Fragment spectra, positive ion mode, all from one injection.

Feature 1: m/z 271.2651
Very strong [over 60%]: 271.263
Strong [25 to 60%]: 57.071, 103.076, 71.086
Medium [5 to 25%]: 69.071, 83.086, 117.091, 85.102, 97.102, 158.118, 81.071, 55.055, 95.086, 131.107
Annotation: Small ions: 97.102 C7H13+, 85.102 C6H13+, 83.086 C6H11+, 71.086 C5H11+, 69.071 C5H9+, 57.071 C4H9+, 55.055 C4H7+. It comes off at 20.5 min.

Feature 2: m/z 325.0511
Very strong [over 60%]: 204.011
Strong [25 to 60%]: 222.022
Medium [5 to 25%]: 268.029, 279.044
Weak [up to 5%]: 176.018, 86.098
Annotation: No annotation. It comes off at 20.7 min.

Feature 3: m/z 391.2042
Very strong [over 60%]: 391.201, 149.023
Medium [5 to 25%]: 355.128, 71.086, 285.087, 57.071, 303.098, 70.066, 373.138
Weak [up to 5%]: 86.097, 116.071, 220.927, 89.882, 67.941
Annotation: Small ions: 71.086 C5H11+, 70.066 C4H8N+, 57.071 C4H9+. It comes off at 20.7 min.

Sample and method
Organism: Streptomyces coelicolor
MS platform: Diones UltiMate 3000
Study design: UPLC-MS/MS of crude extracts from Streptomyces coelicolor strains, apparently including mutants named actAB, soxR and 511, 145.
Preparation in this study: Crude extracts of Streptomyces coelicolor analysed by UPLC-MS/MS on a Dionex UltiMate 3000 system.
Data set: Streptomyces data August 2019
Repository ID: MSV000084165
